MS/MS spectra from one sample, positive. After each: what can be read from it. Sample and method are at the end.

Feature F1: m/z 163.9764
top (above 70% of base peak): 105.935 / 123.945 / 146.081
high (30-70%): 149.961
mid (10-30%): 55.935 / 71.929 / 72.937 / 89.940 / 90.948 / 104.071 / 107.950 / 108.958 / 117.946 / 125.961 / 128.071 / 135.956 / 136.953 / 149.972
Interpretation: Reads as inorganic or metal-containing ion. (p = 0.80). Eluted at 8.7 min.

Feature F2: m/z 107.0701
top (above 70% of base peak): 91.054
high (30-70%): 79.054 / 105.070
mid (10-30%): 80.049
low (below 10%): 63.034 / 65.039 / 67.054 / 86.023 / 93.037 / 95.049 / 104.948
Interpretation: Tentative composition C4H11O3+. The call may need more than this one scan. Eluted at 8.7 min.

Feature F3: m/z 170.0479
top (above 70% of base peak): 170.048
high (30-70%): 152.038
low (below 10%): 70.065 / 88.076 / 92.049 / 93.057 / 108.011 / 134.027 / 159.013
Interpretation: [M+H]+ of C4H11NO4S; best candidate, uncertain: 2-(2-hydroxyethylamino)ethanesulfonic acid, O=S(=O)(O)CCNCCO. Likely class: Organic sulfonic acids and derivatives. (p = 0.58). Eluted at 8.6 min.
Structure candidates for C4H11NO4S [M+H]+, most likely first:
2-(2-hydroxyethylamino)ethanesulfonic acid, O=S(=O)(O)CCNCCO 0.58
other 0.42
Fragment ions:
m/z 170.048 precursor
m/z 152.038 C4H10NO3S+ (loss of H2O)
m/z 108.011 C2H6NO2S+ (loss of C2H6O2)
m/z 70.065 C4H8N+ (loss of H4O4S)

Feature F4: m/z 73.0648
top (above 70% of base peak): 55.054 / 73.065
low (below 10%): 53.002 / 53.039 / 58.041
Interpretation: Tentative composition C4H9O+. (p = 0.83). Eluted at 8.6 min.
Structure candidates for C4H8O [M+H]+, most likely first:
2-methylpropanal, CC(C)C=O 0.18
Butanone, CCC(C)=O 0.14
Butanal, CCCC=O 0.06
other 0.62
Fragment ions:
m/z 73.065 precursor
m/z 55.054 C4H7+ (loss of H2O)

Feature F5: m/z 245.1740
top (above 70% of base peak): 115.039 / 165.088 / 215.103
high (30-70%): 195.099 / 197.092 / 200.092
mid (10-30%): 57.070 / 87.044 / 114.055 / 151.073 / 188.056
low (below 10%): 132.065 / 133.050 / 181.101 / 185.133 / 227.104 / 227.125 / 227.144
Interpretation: Tentative composition C13H25O4+. A better scan would help confirm this. Some main peaks are unassigned, so the spectrum may be mixed. Eluted at 8.7 min.

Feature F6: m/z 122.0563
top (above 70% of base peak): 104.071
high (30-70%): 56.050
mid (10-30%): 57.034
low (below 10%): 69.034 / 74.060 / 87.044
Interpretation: Low-mass fragments fit 57.034 C3H5O+, 56.050 C3H6N+. No formula scored well. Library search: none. Eluted at 8.6 min.

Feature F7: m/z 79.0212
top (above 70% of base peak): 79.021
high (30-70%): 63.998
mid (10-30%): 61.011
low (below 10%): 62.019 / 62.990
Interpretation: Dimethyl sulfoxide, C[S+](C)[O-]; C2H6OS, [M+H]+. No standard was run. (p = 0.90). Eluted at 8.6 min.
Structure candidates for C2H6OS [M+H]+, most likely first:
Dimethyl sulfoxide, C[S+](C)[O-] 0.90
other 0.10
Fragment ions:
m/z 79.021 precursor
m/z 61.011 C2H5S+ (loss of H2O)

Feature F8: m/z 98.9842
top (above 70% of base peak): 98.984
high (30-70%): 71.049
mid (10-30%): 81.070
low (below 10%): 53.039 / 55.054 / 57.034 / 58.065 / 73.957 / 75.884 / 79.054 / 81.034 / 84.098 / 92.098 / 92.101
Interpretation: No formula scored well. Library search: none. Eluted at 8.6 min.

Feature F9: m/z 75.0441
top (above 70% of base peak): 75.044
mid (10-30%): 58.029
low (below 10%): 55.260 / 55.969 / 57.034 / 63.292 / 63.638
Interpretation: Ion C3H7O2+, likely [M+H]+ of C3H6O2; structure open. Eluted at 8.7 min.

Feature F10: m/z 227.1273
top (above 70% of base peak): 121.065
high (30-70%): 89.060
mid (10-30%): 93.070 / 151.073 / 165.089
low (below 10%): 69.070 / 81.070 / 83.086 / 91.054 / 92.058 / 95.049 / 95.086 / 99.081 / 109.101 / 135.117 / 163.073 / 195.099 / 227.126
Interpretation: Ion C12H19O4+, likely [M+H]+ of C12H18O4; structure open. (p = 0.80). Eluted at 8.7 min.
Structure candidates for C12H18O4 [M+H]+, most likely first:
2-[2-(2-phenoxyethoxy)ethoxy]ethanol, OCCOCCOCCOc1ccccc1 0.42
other 0.58
Fragment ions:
m/z 227.126 precursor
m/z 121.065 C8H9O+
m/z 95.086 C7H11+
m/z 93.070 C7H9+
m/z 91.054 C7H7+
m/z 89.060 C4H9O2+
m/z 83.086 C6H11+

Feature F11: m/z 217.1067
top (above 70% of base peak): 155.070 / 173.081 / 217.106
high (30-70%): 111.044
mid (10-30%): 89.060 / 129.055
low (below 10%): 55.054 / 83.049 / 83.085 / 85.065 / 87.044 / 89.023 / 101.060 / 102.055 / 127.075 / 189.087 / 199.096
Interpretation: [M+H]+ of C10H16O5; a weak lead is Lactone G (AA-DEG), O=C1CCCCC(=O)OCCOCCO1 or something close to it. (p = 0.62). Eluted at 8.7 min.
Structure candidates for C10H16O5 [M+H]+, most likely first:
Lactone G (AA-DEG), O=C1CCCCC(=O)OCCOCCO1 0.47
other 0.53
Fragment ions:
m/z 217.106 precursor
m/z 199.096 C10H15O4+ (loss of H2O)
m/z 173.081 C8H13O4+ (loss of C2H4O)
m/z 155.070 C8H11O3+ (loss of C2H6O2)
m/z 129.055 C6H9O3+ (loss of C4H8O2)
m/z 111.044 C6H7O2+
m/z 101.060 C5H9O2+
m/z 89.060 C4H9O2+
m/z 85.065 C5H9O+
m/z 83.049 C5H7O+

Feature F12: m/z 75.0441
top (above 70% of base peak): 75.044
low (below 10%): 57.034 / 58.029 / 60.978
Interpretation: Ion C3H7O2+, likely [M+H]+ of C3H6O2; structure open. Eluted at 8.6 min.

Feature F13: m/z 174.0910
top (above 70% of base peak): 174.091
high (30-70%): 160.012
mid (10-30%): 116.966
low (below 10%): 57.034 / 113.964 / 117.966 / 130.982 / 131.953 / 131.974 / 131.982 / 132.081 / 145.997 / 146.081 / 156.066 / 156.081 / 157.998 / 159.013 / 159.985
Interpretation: Low-mass fragments fit 132.081 C9H10N+. No formula scored well. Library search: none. Eluted at 8.6 min.

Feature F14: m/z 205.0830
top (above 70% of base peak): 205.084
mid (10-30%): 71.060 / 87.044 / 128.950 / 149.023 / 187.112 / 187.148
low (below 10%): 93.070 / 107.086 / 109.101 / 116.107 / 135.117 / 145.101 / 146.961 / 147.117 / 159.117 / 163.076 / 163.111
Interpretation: Ion formula C10H14NaO3+; adduct and structure open. Another ion of the same compound would help confirm this. Eluted at 8.7 min.

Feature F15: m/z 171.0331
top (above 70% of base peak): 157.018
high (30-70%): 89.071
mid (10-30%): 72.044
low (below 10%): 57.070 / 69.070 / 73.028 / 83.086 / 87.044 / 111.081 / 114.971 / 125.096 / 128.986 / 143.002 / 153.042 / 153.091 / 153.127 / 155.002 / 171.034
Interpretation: Probably not a sample metabolite as such: calcium adduct ion, CaC7H10NNa+. (p = 0.72). Eluted at 8.7 min.

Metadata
Acquired on: Q Exactive HF
Study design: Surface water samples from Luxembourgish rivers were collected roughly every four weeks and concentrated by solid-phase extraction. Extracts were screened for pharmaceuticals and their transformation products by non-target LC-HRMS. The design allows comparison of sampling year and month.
Run details: extract: solid-phase extraction (HLB disk), acetonitrile/water 10:90; method: LC-HRMS Q Exactive HF, positive mode; material: river surface water; setting: river, Luxembourg monitoring
Study: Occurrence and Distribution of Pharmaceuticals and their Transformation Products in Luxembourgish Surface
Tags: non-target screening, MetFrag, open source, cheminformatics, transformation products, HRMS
